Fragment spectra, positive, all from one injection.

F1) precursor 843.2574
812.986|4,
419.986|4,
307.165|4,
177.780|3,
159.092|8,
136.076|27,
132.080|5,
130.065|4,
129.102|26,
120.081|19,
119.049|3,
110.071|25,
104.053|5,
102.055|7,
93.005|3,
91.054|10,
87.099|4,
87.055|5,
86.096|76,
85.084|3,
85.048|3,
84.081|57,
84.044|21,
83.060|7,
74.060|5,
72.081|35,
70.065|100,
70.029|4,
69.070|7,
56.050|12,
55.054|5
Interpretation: Low-mass fragments fit 159.092 C10H11N2+, 136.076 C8H10NO+, 132.080 C9H10N+, 129.102 C6H13N2O+, 120.081 C8H10N+, 110.071 C5H8N3+, 102.055 C4H8NO2+, 91.054 C7H7+, 87.055 C3H7N2O+, 86.096 C5H12N+, 84.081 C5H10N+, 84.044 C4H6NO+, 83.060 C4H7N2+, 74.060 C3H8NO+, 72.081 C4H10N+, 70.065 C4H8N+, 69.070 C5H9+, 56.050 C3H6N+, 55.054 C4H7+. Often a marker: 136.076 (tyrosine immonium), 120.081 (phenylalanine immonium), 110.071 (histidine immonium); isomers are possible. No formula scored well. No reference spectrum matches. RT 5.1 min.

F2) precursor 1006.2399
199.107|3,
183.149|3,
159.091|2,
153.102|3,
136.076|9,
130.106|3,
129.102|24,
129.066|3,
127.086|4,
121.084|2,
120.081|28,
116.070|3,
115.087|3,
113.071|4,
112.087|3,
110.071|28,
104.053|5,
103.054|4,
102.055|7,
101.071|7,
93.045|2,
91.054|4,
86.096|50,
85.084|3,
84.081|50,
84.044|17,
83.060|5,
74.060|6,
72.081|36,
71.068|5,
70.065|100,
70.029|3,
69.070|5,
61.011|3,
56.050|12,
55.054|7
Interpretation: Low-mass fragments fit 136.076 C8H10NO+, 129.102 C6H13N2O+, 120.081 C8H10N+, 110.071 C5H8N3+, 102.055 C4H8NO2+, 101.071 C4H9N2O+, 86.096 C5H12N+, 84.081 C5H10N+, 84.044 C4H6NO+, 83.060 C4H7N2+, 74.060 C3H8NO+, 72.081 C4H10N+, 70.065 C4H8N+, 69.070 C5H9+, 56.050 C3H6N+, 55.054 C4H7+. Often a marker: 120.081 (phenylalanine immonium), 110.071 (histidine immonium), 86.096 (leucine or isoleucine immonium); isomers are possible. No formula scored well. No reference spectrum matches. RT 5.2 min.

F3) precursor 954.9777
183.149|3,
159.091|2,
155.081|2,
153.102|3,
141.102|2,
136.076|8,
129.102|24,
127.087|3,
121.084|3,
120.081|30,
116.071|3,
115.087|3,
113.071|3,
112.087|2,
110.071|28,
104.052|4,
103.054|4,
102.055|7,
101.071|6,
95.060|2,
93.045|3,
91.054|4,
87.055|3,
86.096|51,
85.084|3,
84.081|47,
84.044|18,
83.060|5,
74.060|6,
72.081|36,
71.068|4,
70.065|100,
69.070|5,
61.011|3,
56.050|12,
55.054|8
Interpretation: Low-mass fragments fit 136.076 C8H10NO+, 129.102 C6H13N2O+, 120.081 C8H10N+, 110.071 C5H8N3+, 102.055 C4H8NO2+, 101.071 C4H9N2O+, 86.096 C5H12N+, 84.081 C5H10N+, 84.044 C4H6NO+, 74.060 C3H8NO+, 72.081 C4H10N+, 70.065 C4H8N+, 56.050 C3H6N+, 55.054 C4H7+. Often a marker: 120.081 (phenylalanine immonium), 110.071 (histidine immonium), 86.096 (leucine or isoleucine immonium); isomers are possible. No formula scored well. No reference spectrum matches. RT 5.2 min.

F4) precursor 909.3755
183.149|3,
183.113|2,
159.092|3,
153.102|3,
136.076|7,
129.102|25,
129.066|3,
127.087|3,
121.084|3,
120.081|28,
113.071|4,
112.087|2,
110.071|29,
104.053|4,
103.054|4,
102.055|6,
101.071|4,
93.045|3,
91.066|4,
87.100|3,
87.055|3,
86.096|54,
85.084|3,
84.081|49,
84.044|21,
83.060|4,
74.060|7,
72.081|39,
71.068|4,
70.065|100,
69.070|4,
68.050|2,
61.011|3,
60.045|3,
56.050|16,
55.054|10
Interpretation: Low-mass fragments fit 136.076 C8H10NO+, 129.102 C6H13N2O+, 120.081 C8H10N+, 110.071 C5H8N3+, 102.055 C4H8NO2+, 86.096 C5H12N+, 84.081 C5H10N+, 84.044 C4H6NO+, 74.060 C3H8NO+, 72.081 C4H10N+, 70.065 C4H8N+, 56.050 C3H6N+, 55.054 C4H7+. Often a marker: 120.081 (phenylalanine immonium), 110.071 (histidine immonium), 86.096 (leucine or isoleucine immonium); isomers are possible. No formula scored well. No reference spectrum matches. RT 5.1 min.

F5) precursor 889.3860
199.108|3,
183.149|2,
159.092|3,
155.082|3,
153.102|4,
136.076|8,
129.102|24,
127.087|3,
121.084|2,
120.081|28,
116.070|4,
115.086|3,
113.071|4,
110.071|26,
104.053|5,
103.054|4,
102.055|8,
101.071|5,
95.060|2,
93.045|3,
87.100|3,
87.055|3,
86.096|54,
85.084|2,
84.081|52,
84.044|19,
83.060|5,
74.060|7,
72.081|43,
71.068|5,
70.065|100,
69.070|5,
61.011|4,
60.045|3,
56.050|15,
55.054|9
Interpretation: Low-mass fragments fit 136.076 C8H10NO+, 129.102 C6H13N2O+, 120.081 C8H10N+, 110.071 C5H8N3+, 102.055 C4H8NO2+, 86.096 C5H12N+, 84.081 C5H10N+, 84.044 C4H6NO+, 83.060 C4H7N2+, 74.060 C3H8NO+, 72.081 C4H10N+, 70.065 C4H8N+, 56.050 C3H6N+, 55.054 C4H7+. Often a marker: 120.081 (phenylalanine immonium), 110.071 (histidine immonium), 86.096 (leucine or isoleucine immonium); isomers are possible. No formula scored well. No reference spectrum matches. RT 5.2 min.

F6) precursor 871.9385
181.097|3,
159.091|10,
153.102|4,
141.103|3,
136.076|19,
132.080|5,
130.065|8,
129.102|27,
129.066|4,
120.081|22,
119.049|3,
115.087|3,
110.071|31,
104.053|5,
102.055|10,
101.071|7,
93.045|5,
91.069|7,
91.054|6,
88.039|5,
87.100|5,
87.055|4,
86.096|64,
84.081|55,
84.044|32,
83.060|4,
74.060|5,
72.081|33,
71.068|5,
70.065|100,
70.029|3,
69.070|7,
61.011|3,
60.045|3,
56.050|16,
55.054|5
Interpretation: Low-mass fragments fit 159.091 C10H11N2+, 136.076 C8H10NO+, 130.065 C9H8N+, 129.102 C6H13N2O+, 120.081 C8H10N+, 110.071 C5H8N3+, 102.055 C4H8NO2+, 101.071 C4H9N2O+, 93.045 C5H5N2+, 91.054 C7H7+, 86.096 C5H12N+, 84.081 C5H10N+, 84.044 C4H6NO+, 74.060 C3H8NO+, 72.081 C4H10N+, 70.065 C4H8N+, 69.070 C5H9+, 56.050 C3H6N+, 55.054 C4H7+. Often a marker: 136.076 (tyrosine immonium), 120.081 (phenylalanine immonium), 110.071 (histidine immonium); isomers are possible. No formula scored well. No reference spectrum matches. RT 5.1 min.

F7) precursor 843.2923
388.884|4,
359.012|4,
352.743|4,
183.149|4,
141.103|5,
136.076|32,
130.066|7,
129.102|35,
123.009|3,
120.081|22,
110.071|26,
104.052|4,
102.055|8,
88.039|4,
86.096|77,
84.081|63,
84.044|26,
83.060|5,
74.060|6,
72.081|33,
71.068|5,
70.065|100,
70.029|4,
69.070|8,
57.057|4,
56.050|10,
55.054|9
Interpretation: Low-mass fragments fit 136.076 C8H10NO+, 129.102 C6H13N2O+, 120.081 C8H10N+, 110.071 C5H8N3+, 102.055 C4H8NO2+, 86.096 C5H12N+, 84.081 C5H10N+, 84.044 C4H6NO+, 74.060 C3H8NO+, 72.081 C4H10N+, 70.065 C4H8N+, 69.070 C5H9+, 56.050 C3H6N+, 55.054 C4H7+. Often a marker: 136.076 (tyrosine immonium), 120.081 (phenylalanine immonium), 110.071 (histidine immonium); isomers are possible. No formula scored well. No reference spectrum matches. RT 5.1 min.

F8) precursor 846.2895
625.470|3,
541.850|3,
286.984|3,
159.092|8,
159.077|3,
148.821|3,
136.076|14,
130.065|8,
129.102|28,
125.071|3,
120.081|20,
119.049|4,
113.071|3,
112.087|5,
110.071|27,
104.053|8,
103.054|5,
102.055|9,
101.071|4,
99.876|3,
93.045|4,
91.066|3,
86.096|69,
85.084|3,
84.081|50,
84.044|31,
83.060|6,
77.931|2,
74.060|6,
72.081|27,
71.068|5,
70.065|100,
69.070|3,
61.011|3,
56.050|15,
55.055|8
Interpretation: Low-mass fragments fit 159.092 C10H11N2+, 136.076 C8H10NO+, 130.065 C9H8N+, 129.102 C6H13N2O+, 120.081 C8H10N+, 110.071 C5H8N3+, 102.055 C4H8NO2+, 86.096 C5H12N+, 84.081 C5H10N+, 84.044 C4H6NO+, 83.060 C4H7N2+, 74.060 C3H8NO+, 72.081 C4H10N+, 70.065 C4H8N+, 56.050 C3H6N+, 55.055 C4H7+. Often a marker: 120.081 (phenylalanine immonium), 110.071 (histidine immonium), 86.096 (leucine or isoleucine immonium); isomers are possible. No formula scored well. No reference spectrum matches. RT 5.1 min.

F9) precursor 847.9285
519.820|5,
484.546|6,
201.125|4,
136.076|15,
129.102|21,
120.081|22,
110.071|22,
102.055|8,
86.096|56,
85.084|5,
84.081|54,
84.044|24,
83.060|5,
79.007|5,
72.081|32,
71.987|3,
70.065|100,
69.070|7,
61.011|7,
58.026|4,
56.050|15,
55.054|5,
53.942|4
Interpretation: Low-mass fragments fit 136.076 C8H10NO+, 129.102 C6H13N2O+, 120.081 C8H10N+, 110.071 C5H8N3+, 102.055 C4H8NO2+, 86.096 C5H12N+, 84.081 C5H10N+, 84.044 C4H6NO+, 83.060 C4H7N2+, 72.081 C4H10N+, 70.065 C4H8N+, 69.070 C5H9+, 56.050 C3H6N+. Often a marker: 120.081 (phenylalanine immonium), 110.071 (histidine immonium), 86.096 (leucine or isoleucine immonium); isomers are possible. No formula scored well. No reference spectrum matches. RT 5.2 min.

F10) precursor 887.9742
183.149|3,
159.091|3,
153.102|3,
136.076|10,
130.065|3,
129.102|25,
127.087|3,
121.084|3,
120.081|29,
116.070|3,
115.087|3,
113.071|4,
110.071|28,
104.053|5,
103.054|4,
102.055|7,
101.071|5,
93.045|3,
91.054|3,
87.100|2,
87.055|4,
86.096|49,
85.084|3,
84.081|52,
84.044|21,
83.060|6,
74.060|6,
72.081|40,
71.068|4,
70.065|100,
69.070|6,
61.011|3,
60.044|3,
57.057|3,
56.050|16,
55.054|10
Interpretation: Low-mass fragments fit 136.076 C8H10NO+, 129.102 C6H13N2O+, 120.081 C8H10N+, 110.071 C5H8N3+, 102.055 C4H8NO2+, 86.096 C5H12N+, 84.081 C5H10N+, 84.044 C4H6NO+, 83.060 C4H7N2+, 74.060 C3H8NO+, 72.081 C4H10N+, 70.065 C4H8N+, 69.070 C5H9+, 56.050 C3H6N+, 55.054 C4H7+. Often a marker: 120.081 (phenylalanine immonium), 110.071 (histidine immonium), 86.096 (leucine or isoleucine immonium); isomers are possible. No formula scored well. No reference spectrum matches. RT 5.1 min.

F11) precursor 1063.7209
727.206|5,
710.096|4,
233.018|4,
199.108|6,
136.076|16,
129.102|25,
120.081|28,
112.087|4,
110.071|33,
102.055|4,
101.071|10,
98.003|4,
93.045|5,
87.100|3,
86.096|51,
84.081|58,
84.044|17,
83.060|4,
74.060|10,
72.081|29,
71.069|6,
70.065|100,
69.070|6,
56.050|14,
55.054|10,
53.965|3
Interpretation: Low-mass fragments fit 136.076 C8H10NO+, 129.102 C6H13N2O+, 120.081 C8H10N+, 110.071 C5H8N3+, 101.071 C4H9N2O+, 93.045 C5H5N2+, 86.096 C5H12N+, 84.081 C5H10N+, 84.044 C4H6NO+, 74.060 C3H8NO+, 72.081 C4H10N+, 70.065 C4H8N+, 69.070 C5H9+, 56.050 C3H6N+, 55.054 C4H7+. Often a marker: 136.076 (tyrosine immonium), 120.081 (phenylalanine immonium), 110.071 (histidine immonium); isomers are possible. No formula scored well. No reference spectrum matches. RT 5.1 min.

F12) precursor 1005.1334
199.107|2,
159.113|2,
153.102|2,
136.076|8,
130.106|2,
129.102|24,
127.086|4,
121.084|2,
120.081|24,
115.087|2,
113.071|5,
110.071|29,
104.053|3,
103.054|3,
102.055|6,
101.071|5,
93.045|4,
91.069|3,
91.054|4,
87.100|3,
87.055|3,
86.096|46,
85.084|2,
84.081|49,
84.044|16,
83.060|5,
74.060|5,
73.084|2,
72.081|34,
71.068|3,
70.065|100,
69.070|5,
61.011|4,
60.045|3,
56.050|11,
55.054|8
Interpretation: Low-mass fragments fit 136.076 C8H10NO+, 129.102 C6H13N2O+, 120.081 C8H10N+, 110.071 C5H8N3+, 102.055 C4H8NO2+, 101.071 C4H9N2O+, 86.096 C5H12N+, 84.081 C5H10N+, 84.044 C4H6NO+, 74.060 C3H8NO+, 72.081 C4H10N+, 70.065 C4H8N+, 56.050 C3H6N+, 55.054 C4H7+. Often a marker: 120.081 (phenylalanine immonium), 110.071 (histidine immonium), 86.096 (leucine or isoleucine immonium); isomers are possible. No formula scored well. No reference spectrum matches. RT 5.1 min.

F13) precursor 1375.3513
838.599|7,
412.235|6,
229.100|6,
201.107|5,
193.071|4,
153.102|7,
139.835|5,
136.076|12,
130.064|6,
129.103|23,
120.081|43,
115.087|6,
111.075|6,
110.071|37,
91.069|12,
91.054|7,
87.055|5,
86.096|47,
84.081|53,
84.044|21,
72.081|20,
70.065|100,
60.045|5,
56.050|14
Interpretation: Low-mass fragments fit 153.102 C8H13N2O+, 136.076 C8H10NO+, 130.064 C9H8N+, 129.103 C6H13N2O+, 120.081 C8H10N+, 115.087 C5H11N2O+, 110.071 C5H8N3+, 91.054 C7H7+, 87.055 C3H7N2O+, 86.096 C5H12N+, 84.081 C5H10N+, 84.044 C4H6NO+, 72.081 C4H10N+, 70.065 C4H8N+, 56.050 C3H6N+. Often a marker: 120.081 (phenylalanine immonium), 110.071 (histidine immonium), 86.096 (leucine or isoleucine immonium); isomers are possible. No formula scored well. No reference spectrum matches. RT 5.1 min.

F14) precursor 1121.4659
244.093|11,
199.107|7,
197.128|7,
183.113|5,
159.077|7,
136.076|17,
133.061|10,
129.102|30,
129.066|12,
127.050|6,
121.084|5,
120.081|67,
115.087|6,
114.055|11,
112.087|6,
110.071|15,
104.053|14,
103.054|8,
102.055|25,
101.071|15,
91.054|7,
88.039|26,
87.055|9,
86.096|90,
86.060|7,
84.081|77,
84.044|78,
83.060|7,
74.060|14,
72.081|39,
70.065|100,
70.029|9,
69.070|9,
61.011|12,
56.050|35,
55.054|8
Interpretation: Low-mass fragments fit 159.077 C6H11N2O3+, 136.076 C8H10NO+, 129.102 C6H13N2O+, 129.066 C5H9N2O2+, 127.050 C5H7N2O2+, 120.081 C8H10N+, 115.087 C5H11N2O+, 114.055 C5H8NO2+, 112.087 C5H10N3+, 110.071 C5H8N3+, 103.054 C8H7+, 102.055 C4H8NO2+, 101.071 C4H9N2O+, 91.054 C7H7+, 88.039 C3H6NO2+, 87.055 C3H7N2O+, 86.096 C5H12N+, 86.060 C4H8NO+, 84.081 C5H10N+, 84.044 C4H6NO+, 83.060 C4H7N2+, 74.060 C3H8NO+, 72.081 C4H10N+, 70.065 C4H8N+, 70.029 C3H4NO+, 69.070 C5H9+, 56.050 C3H6N+, 55.054 C4H7+. Often a marker: 136.076 (tyrosine immonium), 120.081 (phenylalanine immonium), 86.096 (leucine or isoleucine immonium); isomers are possible. No formula scored well. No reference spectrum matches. RT 5.1 min.

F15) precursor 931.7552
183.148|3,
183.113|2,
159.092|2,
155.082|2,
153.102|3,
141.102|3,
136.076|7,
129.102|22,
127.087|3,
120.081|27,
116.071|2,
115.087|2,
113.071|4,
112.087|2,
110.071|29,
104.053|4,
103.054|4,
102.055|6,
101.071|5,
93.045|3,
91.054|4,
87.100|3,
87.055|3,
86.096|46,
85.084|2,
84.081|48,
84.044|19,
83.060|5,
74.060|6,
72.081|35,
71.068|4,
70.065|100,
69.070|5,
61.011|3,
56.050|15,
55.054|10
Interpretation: Low-mass fragments fit 136.076 C8H10NO+, 129.102 C6H13N2O+, 120.081 C8H10N+, 110.071 C5H8N3+, 102.055 C4H8NO2+, 101.071 C4H9N2O+, 86.096 C5H12N+, 84.081 C5H10N+, 84.044 C4H6NO+, 83.060 C4H7N2+, 74.060 C3H8NO+, 72.081 C4H10N+, 70.065 C4H8N+, 56.050 C3H6N+, 55.054 C4H7+. Often a marker: 120.081 (phenylalanine immonium), 110.071 (histidine immonium), 86.096 (leucine or isoleucine immonium); isomers are possible. No formula scored well. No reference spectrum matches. RT 5.1 min.

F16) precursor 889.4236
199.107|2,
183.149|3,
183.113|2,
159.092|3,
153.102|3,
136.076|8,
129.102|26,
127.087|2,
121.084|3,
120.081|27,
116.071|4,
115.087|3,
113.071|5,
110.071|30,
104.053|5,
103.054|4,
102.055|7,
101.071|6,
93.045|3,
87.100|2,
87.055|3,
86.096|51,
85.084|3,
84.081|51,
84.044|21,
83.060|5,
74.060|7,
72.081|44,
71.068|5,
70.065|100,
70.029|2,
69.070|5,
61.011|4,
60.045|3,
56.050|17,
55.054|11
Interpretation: Low-mass fragments fit 136.076 C8H10NO+, 129.102 C6H13N2O+, 120.081 C8H10N+, 110.071 C5H8N3+, 102.055 C4H8NO2+, 101.071 C4H9N2O+, 86.096 C5H12N+, 84.081 C5H10N+, 84.044 C4H6NO+, 83.060 C4H7N2+, 74.060 C3H8NO+, 72.081 C4H10N+, 70.065 C4H8N+, 56.050 C3H6N+, 55.054 C4H7+. Often a marker: 120.081 (phenylalanine immonium), 110.071 (histidine immonium), 86.096 (leucine or isoleucine immonium); isomers are possible. No formula scored well. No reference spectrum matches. RT 5.2 min.

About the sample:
Organism: Mus musculus
Acquired on: Q Exactive
Preparation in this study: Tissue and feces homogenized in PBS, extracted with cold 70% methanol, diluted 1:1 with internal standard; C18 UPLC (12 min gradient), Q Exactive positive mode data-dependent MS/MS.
Material: kidney
Genotype: wild type
Extract: 70% methanol
Dataset: BAAT knockout mouse metabolome
Accession: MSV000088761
